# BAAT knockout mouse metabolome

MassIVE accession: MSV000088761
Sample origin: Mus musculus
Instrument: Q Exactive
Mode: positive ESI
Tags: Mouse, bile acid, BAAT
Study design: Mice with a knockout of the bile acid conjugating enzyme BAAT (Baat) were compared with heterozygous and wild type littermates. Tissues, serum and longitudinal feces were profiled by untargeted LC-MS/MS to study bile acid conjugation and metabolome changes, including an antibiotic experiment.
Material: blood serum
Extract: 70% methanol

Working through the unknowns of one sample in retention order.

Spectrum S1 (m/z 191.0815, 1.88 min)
173.0708 <100> <C10H9N2O+> | 191.0814 <71> <C10H11N2O2+ precursor> | 145.0759 <23> <C9H9N2+> | 153.8170 <3> | 105.8832 <3>
Call: [M+H]+ of C10H10N2O2; best candidate, uncertain: Procodazole, O=C(O)CCc1nc2ccccc2[nH]1. (p = 0.66).
Chance of each structure for C10H10N2O2 [M+H]+: Procodazole, O=C(O)CCc1nc2ccccc2[nH]1: 0.66; not listed: 0.34

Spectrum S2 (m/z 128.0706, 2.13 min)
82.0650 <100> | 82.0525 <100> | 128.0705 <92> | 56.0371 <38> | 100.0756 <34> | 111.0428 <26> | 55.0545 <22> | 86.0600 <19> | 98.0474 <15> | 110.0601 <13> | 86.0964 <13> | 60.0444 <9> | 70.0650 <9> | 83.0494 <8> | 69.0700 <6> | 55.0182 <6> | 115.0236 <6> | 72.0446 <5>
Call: Ion formula C6H10NO2+; adduct and structure open.

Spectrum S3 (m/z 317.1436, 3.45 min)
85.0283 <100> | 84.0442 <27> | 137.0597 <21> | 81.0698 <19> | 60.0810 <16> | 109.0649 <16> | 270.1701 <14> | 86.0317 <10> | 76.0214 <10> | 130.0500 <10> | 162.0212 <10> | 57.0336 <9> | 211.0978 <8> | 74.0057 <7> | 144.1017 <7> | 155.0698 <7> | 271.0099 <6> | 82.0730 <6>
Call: By mass alone: 144.1017 C7H14NO2+, 130.0500 C5H8NO3+, 109.0649 C7H9O+, 85.0283 C4H5O2+, 84.0442 C4H6NO+, 81.0698 C6H9+, 60.0810 C3H10N+, 57.0336 C3H5O+. Often a marker: 85.0283 (the acylcarnitine marker), 84.0442 (glutamate or glutamine fragment); isomers are possible.

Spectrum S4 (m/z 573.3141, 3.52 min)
70.0651 <100> <C4H8N+> | 573.3138 <72> <C27H41N8O6+ precursor> | 112.0869 <23> <C5H10N3+> | 98.0600 <9> <C5H8NO+> | 320.1592 <8> <C16H22N3O4+> | 209.1399 <8> <C10H17N4O+> | 167.1175 <6> <C9H15N2O+> | 195.1124 <6> <C10H15N2O2+> | 237.1350 <5> <C11H17N4O2+> | 126.0548 <5> <C6H8NO2+> | 155.0811 <5> <C7H11N2O2+> | 192.1129 <4> <C10H14N3O+> | 157.1089 <4> <C6H13N4O+> | 417.2120 <4> <C21H29N4O5+> | 409.2178 <4> | 140.0813 <3> | 173.0921 <3> | 97.0759 <3>
Call: [M+H]+ of C27H40N8O6; a weak lead is NC(N)=NCCCC(N)C(=O)N1CCCC1C(=O)N1CCCC1C(=O)NCC(=O)NC(Cc1ccccc1)C(=O)O or something close to it. Likely class: Polypeptides. (p = 0.62).
Chance of each structure for C27H40N8O6 [M+H]+: NC(N)=NCCCC(N)C(=O)N1CCCC1C(=O)N1CCCC1C(=O)NCC(=O)NC(Cc1ccccc1)C(=O)O: 0.62; not listed: 0.38

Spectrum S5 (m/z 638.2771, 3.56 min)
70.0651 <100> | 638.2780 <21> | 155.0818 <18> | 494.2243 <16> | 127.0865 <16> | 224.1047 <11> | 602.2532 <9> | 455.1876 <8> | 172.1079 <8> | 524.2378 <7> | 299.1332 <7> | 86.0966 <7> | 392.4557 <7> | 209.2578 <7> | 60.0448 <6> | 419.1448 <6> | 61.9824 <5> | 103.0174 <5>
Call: By mass alone: 172.1079 C7H14N3O2+, 155.0818 C7H11N2O2+, 127.0865 C6H11N2O+, 86.0966 C5H12N+, 70.0651 C4H8N+, 60.0448 C2H6NO+. Often a marker: 70.0651 (proline immonium); isomers are possible.

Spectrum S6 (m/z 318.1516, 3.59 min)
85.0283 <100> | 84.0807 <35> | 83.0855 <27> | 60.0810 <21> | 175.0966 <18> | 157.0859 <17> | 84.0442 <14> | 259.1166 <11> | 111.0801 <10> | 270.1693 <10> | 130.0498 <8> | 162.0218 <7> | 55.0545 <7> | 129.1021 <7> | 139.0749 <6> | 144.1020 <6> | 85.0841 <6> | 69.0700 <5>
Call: By mass alone: 144.1020 C7H14NO2+, 129.1021 C6H13N2O+, 111.0801 C7H11O+, 85.0283 C4H5O2+, 84.0807 C5H10N+, 84.0442 C4H6NO+, 83.0855 C6H11+, 60.0810 C3H10N+, 55.0545 C4H7+. Often a marker: 85.0283 (the acylcarnitine marker), 84.0807 (lysine or pipecolate immonium); isomers are possible. Formula candidates: C18H24NO2S+ 0.13.

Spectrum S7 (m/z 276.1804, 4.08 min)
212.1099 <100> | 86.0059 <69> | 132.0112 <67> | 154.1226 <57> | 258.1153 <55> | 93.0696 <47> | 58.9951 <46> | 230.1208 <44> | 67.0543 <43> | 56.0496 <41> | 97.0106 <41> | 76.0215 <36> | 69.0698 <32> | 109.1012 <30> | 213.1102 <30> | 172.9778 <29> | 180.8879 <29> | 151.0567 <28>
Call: Ion formula probably C13H26NO5+. The call may need more than this one scan.

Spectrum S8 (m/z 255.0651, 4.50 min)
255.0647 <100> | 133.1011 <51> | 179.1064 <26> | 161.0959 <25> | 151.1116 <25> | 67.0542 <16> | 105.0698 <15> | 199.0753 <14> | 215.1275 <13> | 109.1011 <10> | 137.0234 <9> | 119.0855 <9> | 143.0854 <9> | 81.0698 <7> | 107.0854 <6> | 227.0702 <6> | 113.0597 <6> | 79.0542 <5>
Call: Ion formula C15H11O4+; adduct and structure open. A better scan would help confirm this.

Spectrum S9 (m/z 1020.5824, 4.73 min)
466.2613 <100> | 126.0218 <52> <C2H8NO3S+> | 484.2740 <22> | 323.2365 <17> | 84.0808 <15> <C5H10N+> | 448.2542 <14> | 281.2261 <13> <C21H29+> | 161.1331 <11> <C12H17+> | 70.0652 <10> <C4H8N+> | 95.0857 <10> <C7H11+> | 133.1017 <9> <C10H13+> | 159.1170 <9> <C12H15+> | 502.2858 <8> | 121.1016 <8> <C9H13+> | 129.1025 <8> <C6H13N2O+> | 86.0965 <7> <C5H12N+> | 105.0704 <7> <C8H9+> | 93.0700 <7> <C7H9+>
Call: C50H90N3O14S2+; most likely C25H43NO7S as [2M+NH4]+. No structure assigned. This ion alone may not settle the call. (p = 0.79)

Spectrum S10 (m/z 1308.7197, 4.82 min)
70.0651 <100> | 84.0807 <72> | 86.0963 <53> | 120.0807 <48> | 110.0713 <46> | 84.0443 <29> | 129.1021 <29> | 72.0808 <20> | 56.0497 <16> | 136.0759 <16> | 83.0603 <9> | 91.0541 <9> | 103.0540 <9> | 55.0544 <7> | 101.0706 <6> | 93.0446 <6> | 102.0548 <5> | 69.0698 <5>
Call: By mass alone: 136.0759 C8H10NO+, 129.1021 C6H13N2O+, 120.0807 C8H10N+, 110.0713 C5H8N3+, 103.0540 C8H7+, 102.0548 C4H8NO2+, 101.0706 C4H9N2O+, 93.0446 C5H5N2+, 91.0541 C7H7+, 86.0963 C5H12N+, 84.0807 C5H10N+, 84.0443 C4H6NO+, 83.0603 C4H7N2+, 72.0808 C4H10N+, 70.0651 C4H8N+, 56.0497 C3H6N+, 55.0544 C4H7+. Often a marker: 136.0759 (tyrosine immonium), 120.0807 (phenylalanine immonium), 110.0713 (histidine immonium); isomers are possible.

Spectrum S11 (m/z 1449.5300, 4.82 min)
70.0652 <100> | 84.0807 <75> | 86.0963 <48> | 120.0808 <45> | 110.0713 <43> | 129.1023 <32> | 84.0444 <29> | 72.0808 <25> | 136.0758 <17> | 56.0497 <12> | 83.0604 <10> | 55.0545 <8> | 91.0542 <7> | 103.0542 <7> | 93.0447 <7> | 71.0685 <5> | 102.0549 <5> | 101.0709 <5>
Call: By mass alone: 136.0758 C8H10NO+, 129.1023 C6H13N2O+, 120.0808 C8H10N+, 110.0713 C5H8N3+, 103.0542 C8H7+, 93.0447 C5H5N2+, 91.0542 C7H7+, 86.0963 C5H12N+, 84.0807 C5H10N+, 84.0444 C4H6NO+, 83.0604 C4H7N2+, 72.0808 C4H10N+, 70.0652 C4H8N+, 56.0497 C3H6N+, 55.0545 C4H7+. Often a marker: 136.0758 (tyrosine immonium), 120.0808 (phenylalanine immonium), 110.0713 (histidine immonium); isomers are possible.

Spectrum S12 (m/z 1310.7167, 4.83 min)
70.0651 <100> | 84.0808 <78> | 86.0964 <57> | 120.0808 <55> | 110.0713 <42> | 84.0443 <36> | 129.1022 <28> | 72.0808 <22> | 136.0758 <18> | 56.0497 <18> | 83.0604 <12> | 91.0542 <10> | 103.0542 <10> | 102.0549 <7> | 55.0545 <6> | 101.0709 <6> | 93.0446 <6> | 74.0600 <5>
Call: By mass alone: 136.0758 C8H10NO+, 129.1022 C6H13N2O+, 120.0808 C8H10N+, 110.0713 C5H8N3+, 103.0542 C8H7+, 102.0549 C4H8NO2+, 101.0709 C4H9N2O+, 93.0446 C5H5N2+, 91.0542 C7H7+, 86.0964 C5H12N+, 84.0808 C5H10N+, 84.0443 C4H6NO+, 83.0604 C4H7N2+, 74.0600 C3H8NO+, 72.0808 C4H10N+, 70.0651 C4H8N+, 56.0497 C3H6N+, 55.0545 C4H7+. Often a marker: 136.0758 (tyrosine immonium), 120.0808 (phenylalanine immonium), 110.0713 (histidine immonium); isomers are possible.

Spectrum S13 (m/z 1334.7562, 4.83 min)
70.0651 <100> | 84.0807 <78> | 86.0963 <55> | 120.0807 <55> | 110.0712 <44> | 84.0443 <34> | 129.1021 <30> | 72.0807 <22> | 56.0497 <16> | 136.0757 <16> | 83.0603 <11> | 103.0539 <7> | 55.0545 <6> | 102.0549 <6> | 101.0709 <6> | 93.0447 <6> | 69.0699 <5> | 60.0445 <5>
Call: By mass alone: 136.0757 C8H10NO+, 129.1021 C6H13N2O+, 120.0807 C8H10N+, 110.0712 C5H8N3+, 103.0539 C8H7+, 102.0549 C4H8NO2+, 101.0709 C4H9N2O+, 93.0447 C5H5N2+, 86.0963 C5H12N+, 84.0807 C5H10N+, 84.0443 C4H6NO+, 83.0603 C4H7N2+, 72.0807 C4H10N+, 70.0651 C4H8N+, 69.0699 C5H9+, 56.0497 C3H6N+, 55.0545 C4H7+. Often a marker: 136.0757 (tyrosine immonium), 120.0807 (phenylalanine immonium), 110.0712 (histidine immonium); isomers are possible.

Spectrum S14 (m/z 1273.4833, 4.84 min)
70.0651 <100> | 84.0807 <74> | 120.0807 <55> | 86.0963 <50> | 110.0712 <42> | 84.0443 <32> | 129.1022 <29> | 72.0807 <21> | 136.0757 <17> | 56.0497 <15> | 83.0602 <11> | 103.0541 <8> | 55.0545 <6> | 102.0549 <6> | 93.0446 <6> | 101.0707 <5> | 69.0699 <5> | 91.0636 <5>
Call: By mass alone: 136.0757 C8H10NO+, 129.1022 C6H13N2O+, 120.0807 C8H10N+, 110.0712 C5H8N3+, 103.0541 C8H7+, 102.0549 C4H8NO2+, 101.0707 C4H9N2O+, 93.0446 C5H5N2+, 86.0963 C5H12N+, 84.0807 C5H10N+, 84.0443 C4H6NO+, 83.0602 C4H7N2+, 72.0807 C4H10N+, 70.0651 C4H8N+, 56.0497 C3H6N+, 55.0545 C4H7+. Often a marker: 136.0757 (tyrosine immonium), 120.0807 (phenylalanine immonium), 110.0712 (histidine immonium); isomers are possible.

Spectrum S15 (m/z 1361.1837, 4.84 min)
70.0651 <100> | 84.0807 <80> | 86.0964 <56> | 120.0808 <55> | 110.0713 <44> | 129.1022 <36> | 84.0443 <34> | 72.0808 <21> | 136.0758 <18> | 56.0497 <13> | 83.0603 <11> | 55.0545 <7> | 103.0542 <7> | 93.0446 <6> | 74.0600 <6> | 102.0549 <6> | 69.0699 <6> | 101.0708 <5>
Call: By mass alone: 136.0758 C8H10NO+, 129.1022 C6H13N2O+, 120.0808 C8H10N+, 110.0713 C5H8N3+, 103.0542 C8H7+, 102.0549 C4H8NO2+, 93.0446 C5H5N2+, 86.0964 C5H12N+, 84.0807 C5H10N+, 84.0443 C4H6NO+, 83.0603 C4H7N2+, 74.0600 C3H8NO+, 72.0808 C4H10N+, 70.0651 C4H8N+, 69.0699 C5H9+, 56.0497 C3H6N+, 55.0545 C4H7+. Often a marker: 136.0758 (tyrosine immonium), 120.0808 (phenylalanine immonium), 110.0713 (histidine immonium); isomers are possible.

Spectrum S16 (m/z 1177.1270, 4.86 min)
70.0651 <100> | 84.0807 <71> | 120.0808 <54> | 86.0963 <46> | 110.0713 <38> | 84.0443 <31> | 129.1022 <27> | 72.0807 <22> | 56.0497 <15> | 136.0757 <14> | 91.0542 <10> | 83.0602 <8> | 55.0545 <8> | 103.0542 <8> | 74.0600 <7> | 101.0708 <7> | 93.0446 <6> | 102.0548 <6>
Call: By mass alone: 136.0757 C8H10NO+, 129.1022 C6H13N2O+, 120.0808 C8H10N+, 110.0713 C5H8N3+, 103.0542 C8H7+, 102.0548 C4H8NO2+, 101.0708 C4H9N2O+, 93.0446 C5H5N2+, 91.0542 C7H7+, 86.0963 C5H12N+, 84.0807 C5H10N+, 84.0443 C4H6NO+, 83.0602 C4H7N2+, 74.0600 C3H8NO+, 72.0807 C4H10N+, 70.0651 C4H8N+, 56.0497 C3H6N+, 55.0545 C4H7+. Often a marker: 120.0808 (phenylalanine immonium), 110.0713 (histidine immonium), 86.0963 (leucine or isoleucine immonium); isomers are possible.

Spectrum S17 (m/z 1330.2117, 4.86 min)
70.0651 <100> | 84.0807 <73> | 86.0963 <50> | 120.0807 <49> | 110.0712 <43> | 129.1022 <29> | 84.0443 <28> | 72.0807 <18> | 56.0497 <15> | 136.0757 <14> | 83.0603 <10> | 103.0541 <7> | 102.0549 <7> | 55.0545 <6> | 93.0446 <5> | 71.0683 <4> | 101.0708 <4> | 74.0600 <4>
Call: By mass alone: 136.0757 C8H10NO+, 129.1022 C6H13N2O+, 120.0807 C8H10N+, 110.0712 C5H8N3+, 103.0541 C8H7+, 102.0549 C4H8NO2+, 93.0446 C5H5N2+, 86.0963 C5H12N+, 84.0807 C5H10N+, 84.0443 C4H6NO+, 83.0603 C4H7N2+, 72.0807 C4H10N+, 70.0651 C4H8N+, 56.0497 C3H6N+, 55.0545 C4H7+. Often a marker: 120.0807 (phenylalanine immonium), 110.0712 (histidine immonium), 86.0963 (leucine or isoleucine immonium); isomers are possible.

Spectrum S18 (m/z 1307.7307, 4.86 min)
70.0651 <100> <C4H8N+> | 84.0807 <80> <C5H10N+> | 120.0807 <51> <C8H10N+> | 86.0964 <49> <C5H12N+> | 110.0712 <46> <C5H8N3+> | 84.0443 <32> <C4H6NO+> | 129.1022 <28> <C6H13N2O+> | 72.0808 <21> <C4H10N+> | 56.0497 <16> <C3H6N+> | 136.0758 <14> <C8H10NO+> | 83.0604 <12> <C4H7N2+> | 103.0540 <10> <C8H7+> | 91.0543 <9> <C7H7+> | 93.0448 <6> <C5H5N2+> | 102.0549 <6> <C4H8NO2+> | 55.0544 <6> <C4H7+> | 101.0709 <6> <C4H9N2O+> | 74.0600 <5> <C3H8NO+>
Call: C66H100N12NaO14+; most likely C33H50N6O7 as [2M+Na]+. No structure assigned. This ion alone may not settle the call. (p = 0.74)

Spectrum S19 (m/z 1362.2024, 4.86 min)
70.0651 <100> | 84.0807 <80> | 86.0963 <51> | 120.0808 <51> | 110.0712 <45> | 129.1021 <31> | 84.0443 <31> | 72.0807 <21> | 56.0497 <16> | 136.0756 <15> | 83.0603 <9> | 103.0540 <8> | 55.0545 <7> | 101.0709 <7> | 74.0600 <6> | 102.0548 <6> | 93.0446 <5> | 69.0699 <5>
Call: By mass alone: 136.0756 C8H10NO+, 129.1021 C6H13N2O+, 120.0808 C8H10N+, 110.0712 C5H8N3+, 103.0540 C8H7+, 102.0548 C4H8NO2+, 101.0709 C4H9N2O+, 93.0446 C5H5N2+, 86.0963 C5H12N+, 84.0807 C5H10N+, 84.0443 C4H6NO+, 83.0603 C4H7N2+, 74.0600 C3H8NO+, 72.0807 C4H10N+, 70.0651 C4H8N+, 69.0699 C5H9+, 56.0497 C3H6N+, 55.0545 C4H7+. Often a marker: 120.0808 (phenylalanine immonium), 110.0712 (histidine immonium), 86.0963 (leucine or isoleucine immonium); isomers are possible.

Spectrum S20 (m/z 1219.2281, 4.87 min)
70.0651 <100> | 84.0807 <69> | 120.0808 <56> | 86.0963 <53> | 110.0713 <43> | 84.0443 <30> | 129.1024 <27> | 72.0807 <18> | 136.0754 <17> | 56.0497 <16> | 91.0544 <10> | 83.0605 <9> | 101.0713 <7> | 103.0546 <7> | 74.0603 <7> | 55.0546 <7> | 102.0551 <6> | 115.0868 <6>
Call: By mass alone: 136.0754 C8H10NO+, 129.1024 C6H13N2O+, 120.0808 C8H10N+, 115.0868 C5H11N2O+, 110.0713 C5H8N3+, 103.0546 C8H7+, 102.0551 C4H8NO2+, 101.0713 C4H9N2O+, 91.0544 C7H7+, 86.0963 C5H12N+, 84.0807 C5H10N+, 84.0443 C4H6NO+, 83.0605 C4H7N2+, 74.0603 C3H8NO+, 72.0807 C4H10N+, 70.0651 C4H8N+, 56.0497 C3H6N+, 55.0546 C4H7+. Often a marker: 136.0754 (tyrosine immonium), 120.0808 (phenylalanine immonium), 110.0713 (histidine immonium); isomers are possible.

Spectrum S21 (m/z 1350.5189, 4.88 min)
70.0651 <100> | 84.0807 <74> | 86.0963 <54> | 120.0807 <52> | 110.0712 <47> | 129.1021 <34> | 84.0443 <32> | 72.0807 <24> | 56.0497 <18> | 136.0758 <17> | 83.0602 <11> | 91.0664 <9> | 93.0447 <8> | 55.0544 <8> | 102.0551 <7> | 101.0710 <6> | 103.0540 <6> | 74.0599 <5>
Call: By mass alone: 136.0758 C8H10NO+, 129.1021 C6H13N2O+, 120.0807 C8H10N+, 110.0712 C5H8N3+, 103.0540 C8H7+, 102.0551 C4H8NO2+, 101.0710 C4H9N2O+, 93.0447 C5H5N2+, 86.0963 C5H12N+, 84.0807 C5H10N+, 84.0443 C4H6NO+, 83.0602 C4H7N2+, 74.0599 C3H8NO+, 72.0807 C4H10N+, 70.0651 C4H8N+, 56.0497 C3H6N+, 55.0544 C4H7+. Often a marker: 136.0758 (tyrosine immonium), 120.0807 (phenylalanine immonium), 110.0712 (histidine immonium); isomers are possible.

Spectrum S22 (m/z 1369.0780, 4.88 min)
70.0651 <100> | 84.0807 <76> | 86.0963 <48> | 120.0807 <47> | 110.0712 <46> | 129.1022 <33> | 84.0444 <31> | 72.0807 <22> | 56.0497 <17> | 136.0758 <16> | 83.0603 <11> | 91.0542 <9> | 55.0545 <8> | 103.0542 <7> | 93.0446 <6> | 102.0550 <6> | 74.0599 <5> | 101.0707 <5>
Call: By mass alone: 136.0758 C8H10NO+, 129.1022 C6H13N2O+, 120.0807 C8H10N+, 110.0712 C5H8N3+, 103.0542 C8H7+, 102.0550 C4H8NO2+, 101.0707 C4H9N2O+, 93.0446 C5H5N2+, 91.0542 C7H7+, 86.0963 C5H12N+, 84.0807 C5H10N+, 84.0444 C4H6NO+, 83.0603 C4H7N2+, 74.0599 C3H8NO+, 72.0807 C4H10N+, 70.0651 C4H8N+, 56.0497 C3H6N+, 55.0545 C4H7+. Often a marker: 136.0758 (tyrosine immonium), 120.0807 (phenylalanine immonium), 110.0712 (histidine immonium); isomers are possible.

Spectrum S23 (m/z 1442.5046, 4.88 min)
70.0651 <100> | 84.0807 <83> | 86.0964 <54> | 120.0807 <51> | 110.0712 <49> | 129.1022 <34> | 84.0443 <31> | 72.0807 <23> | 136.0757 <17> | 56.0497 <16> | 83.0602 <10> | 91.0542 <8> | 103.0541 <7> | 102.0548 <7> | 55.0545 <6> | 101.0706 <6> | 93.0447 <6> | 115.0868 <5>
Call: By mass alone: 136.0757 C8H10NO+, 129.1022 C6H13N2O+, 120.0807 C8H10N+, 115.0868 C5H11N2O+, 110.0712 C5H8N3+, 103.0541 C8H7+, 102.0548 C4H8NO2+, 101.0706 C4H9N2O+, 93.0447 C5H5N2+, 91.0542 C7H7+, 86.0964 C5H12N+, 84.0807 C5H10N+, 84.0443 C4H6NO+, 83.0602 C4H7N2+, 72.0807 C4H10N+, 70.0651 C4H8N+, 56.0497 C3H6N+, 55.0545 C4H7+. Often a marker: 136.0757 (tyrosine immonium), 120.0807 (phenylalanine immonium), 110.0712 (histidine immonium); isomers are possible.

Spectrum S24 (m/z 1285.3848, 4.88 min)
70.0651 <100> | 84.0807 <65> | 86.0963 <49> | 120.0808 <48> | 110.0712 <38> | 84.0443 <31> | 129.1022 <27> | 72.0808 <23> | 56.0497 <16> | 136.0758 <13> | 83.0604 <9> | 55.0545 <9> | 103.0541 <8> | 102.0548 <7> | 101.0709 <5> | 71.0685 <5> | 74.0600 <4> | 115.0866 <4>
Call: By mass alone: 136.0758 C8H10NO+, 129.1022 C6H13N2O+, 120.0808 C8H10N+, 110.0712 C5H8N3+, 103.0541 C8H7+, 102.0548 C4H8NO2+, 86.0963 C5H12N+, 84.0807 C5H10N+, 84.0443 C4H6NO+, 83.0604 C4H7N2+, 72.0808 C4H10N+, 70.0651 C4H8N+, 56.0497 C3H6N+, 55.0545 C4H7+. Often a marker: 120.0808 (phenylalanine immonium), 110.0712 (histidine immonium), 86.0963 (leucine or isoleucine immonium); isomers are possible.

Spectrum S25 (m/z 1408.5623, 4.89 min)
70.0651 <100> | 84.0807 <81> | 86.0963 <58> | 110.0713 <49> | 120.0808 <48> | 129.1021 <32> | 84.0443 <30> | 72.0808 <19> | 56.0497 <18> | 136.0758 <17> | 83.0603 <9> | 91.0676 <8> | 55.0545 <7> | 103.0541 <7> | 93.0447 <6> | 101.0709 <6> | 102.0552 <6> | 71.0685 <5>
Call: By mass alone: 136.0758 C8H10NO+, 129.1021 C6H13N2O+, 120.0808 C8H10N+, 110.0713 C5H8N3+, 103.0541 C8H7+, 102.0552 C4H8NO2+, 101.0709 C4H9N2O+, 93.0447 C5H5N2+, 86.0963 C5H12N+, 84.0807 C5H10N+, 84.0443 C4H6NO+, 83.0603 C4H7N2+, 72.0808 C4H10N+, 70.0651 C4H8N+, 56.0497 C3H6N+, 55.0545 C4H7+. Often a marker: 136.0758 (tyrosine immonium), 120.0808 (phenylalanine immonium), 110.0713 (histidine immonium); isomers are possible.
